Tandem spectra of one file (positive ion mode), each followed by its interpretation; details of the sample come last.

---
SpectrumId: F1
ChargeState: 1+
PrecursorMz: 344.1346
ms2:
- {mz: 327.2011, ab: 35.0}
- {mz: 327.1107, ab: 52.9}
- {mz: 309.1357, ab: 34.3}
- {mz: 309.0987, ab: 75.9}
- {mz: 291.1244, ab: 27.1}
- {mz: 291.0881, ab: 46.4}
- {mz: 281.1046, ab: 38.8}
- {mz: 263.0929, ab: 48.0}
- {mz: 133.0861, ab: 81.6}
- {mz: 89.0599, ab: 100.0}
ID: C15H22NO8+; most likely C15H18O8 as [M+NH4]+. No structure assigned. tR 2.7 min.

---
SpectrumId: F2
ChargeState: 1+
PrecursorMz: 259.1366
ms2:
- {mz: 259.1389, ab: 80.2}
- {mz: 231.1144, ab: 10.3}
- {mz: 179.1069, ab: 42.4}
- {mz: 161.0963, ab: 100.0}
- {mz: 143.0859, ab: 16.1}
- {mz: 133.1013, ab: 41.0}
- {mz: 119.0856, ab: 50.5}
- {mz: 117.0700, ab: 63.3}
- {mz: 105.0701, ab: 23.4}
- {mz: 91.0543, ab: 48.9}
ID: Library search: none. Ranked ion formulas (unconfirmed): C13H23O3S+, score 0.88. Under C13H23O3S+: fragment formulas: 179.1069 C11H15O2+, 161.0963 C11H13O+, 143.0859 C11H11+, 133.1013 C10H13+, 119.0856 C9H11+, 117.0700 C9H9+, 105.0701 C8H9+, 91.0543 C7H7+. tR 2.3 min.

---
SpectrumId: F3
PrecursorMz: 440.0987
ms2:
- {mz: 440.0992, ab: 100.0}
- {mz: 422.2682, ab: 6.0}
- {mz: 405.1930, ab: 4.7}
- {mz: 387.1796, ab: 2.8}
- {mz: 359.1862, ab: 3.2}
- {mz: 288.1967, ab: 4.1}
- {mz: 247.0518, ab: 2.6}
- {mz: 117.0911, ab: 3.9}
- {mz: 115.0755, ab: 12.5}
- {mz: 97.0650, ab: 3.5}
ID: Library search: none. No formula scored well. Small ions: 117.0911 C6H13O2+, 115.0755 C6H11O2+, 97.0650 C6H9O+. tR 7.0 min.

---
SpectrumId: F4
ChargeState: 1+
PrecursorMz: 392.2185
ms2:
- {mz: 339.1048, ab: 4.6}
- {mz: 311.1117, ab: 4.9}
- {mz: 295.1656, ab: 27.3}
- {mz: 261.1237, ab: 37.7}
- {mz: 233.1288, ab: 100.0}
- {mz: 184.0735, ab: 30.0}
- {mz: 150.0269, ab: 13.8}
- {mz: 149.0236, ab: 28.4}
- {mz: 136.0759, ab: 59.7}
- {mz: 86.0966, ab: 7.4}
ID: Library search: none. Ranked ion formulas (unconfirmed): C20H30N3O5+, score 0.23. Small ions: 136.0759 C8H10NO+, 86.0966 C5H12N+. tR 3.7 min.

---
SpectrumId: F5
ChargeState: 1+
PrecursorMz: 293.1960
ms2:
- {mz: 275.1643, ab: 7.8}
- {mz: 275.1278, ab: 14.8}
- {mz: 247.1328, ab: 9.8}
- {mz: 233.1170, ab: 8.0}
- {mz: 229.1228, ab: 10.0}
- {mz: 215.1062, ab: 7.5}
- {mz: 187.1122, ab: 8.0}
- {mz: 173.0965, ab: 7.9}
- {mz: 107.0857, ab: 8.6, assignment: "C8H11+"}
- {mz: 101.0598, ab: 100.0, assignment: "C5H9O2+"}
ID: C14H29O6+; most likely C14H28O6 as [M+H]+. No structure assigned. (p = 0.88). tR 6.2 min.

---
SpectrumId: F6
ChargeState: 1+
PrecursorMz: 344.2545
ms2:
- {mz: 309.1338, ab: 7.2}
- {mz: 309.0972, ab: 6.8}
- {mz: 291.1231, ab: 4.8}
- {mz: 281.1023, ab: 4.0}
- {mz: 231.1706, ab: 11.6, assignment: "C11H23N2O3+"}
- {mz: 227.1757, ab: 22.0, assignment: "C12H23N2O2+"}
- {mz: 199.1806, ab: 49.4, assignment: "C11H23N2O+"}
- {mz: 148.1122, ab: 7.6, assignment: "C10H14N+"}
- {mz: 86.0966, ab: 100.0, assignment: "C5H12N+"}
ID: [M+H]+ of C17H33N3O4; a weak lead is Leu-Ile-Val, CCC(C)C(NC(=O)C(N)CC(C)C)C(=O)NC(C(=O)O)C(C)C or something close to it. (p = 0.52). tR 4.0 min.
Ranked candidates for C17H33N3O4 [M+H]+: 0.18 Ile-Ile-Val, CCC(C)C(N)C(=O)NC(C(=O)NC(C(=O)O)C(C)C)C(C)CC | 0.07 Leu-Ile-Val, CCC(C)C(NC(=O)C(N)CC(C)C)C(=O)NC(C(=O)O)C(C)C | 0.07 Ile-Leu-Val, CCC(C)C(N)C(=O)NC(CC(C)C)C(=O)NC(C(=O)O)C(C)C | 0.05 Leu-Leu-Val, CC(C)CC(N)C(=O)NC(CC(C)C)C(=O)NC(C(=O)O)C(C)C | 0.63 something else

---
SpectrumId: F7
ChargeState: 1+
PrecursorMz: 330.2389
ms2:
- {mz: 313.1287, ab: 14.3}
- {mz: 295.1180, ab: 23.8}
- {mz: 295.0817, ab: 10.3}
- {mz: 277.1075, ab: 14.2}
- {mz: 267.1235, ab: 9.4}
- {mz: 249.1126, ab: 13.1}
- {mz: 231.1016, ab: 9.5}
- {mz: 213.1599, ab: 42.4, assignment: "C11H21N2O2+"}
- {mz: 185.1650, ab: 98.4, assignment: "C10H21N2O+"}
- {mz: 86.0966, ab: 100.0, assignment: "C5H12N+"}
ID: [M+H]+ of C16H31N3O4; a weak lead is Ile-Val-Val, CCC(C)C(N)C(=O)NC(C(=O)NC(C(=O)O)C(C)C)C(C)C or something close to it. (p = 0.50). tR 3.5 min.

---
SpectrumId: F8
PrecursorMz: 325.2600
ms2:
- {mz: 325.2601, ab: 100.0, assignment: "C17H33N4O2+ precursor"}
- {mz: 308.1559, ab: 16.4}
- {mz: 307.1537, ab: 20.1}
- {mz: 289.1439, ab: 17.1}
- {mz: 251.2115, ab: 23.6, assignment: "C15H27N2O+"}
- {mz: 226.1915, ab: 27.9, assignment: "C12H24N3O+"}
- {mz: 212.1761, ab: 16.7, assignment: "C11H22N3O+"}
- {mz: 207.0475, ab: 44.6}
- {mz: 152.1435, ab: 25.3, assignment: "C10H18N+"}
- {mz: 83.0494, ab: 28.0, assignment: "C5H7O+"}
ID: The ion is C17H33N4O2+. This scan alone may not settle the call. (p = 0.92). tR 6.1 min.

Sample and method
Source given for the study: Ocean Environmental Samples
Mass spectrometer: Q Exactive
Method: Q Exactive
Title: 220420 EcoHABMBARI0421 EnvMetabOrbi
Tags: Ocean
MassIVE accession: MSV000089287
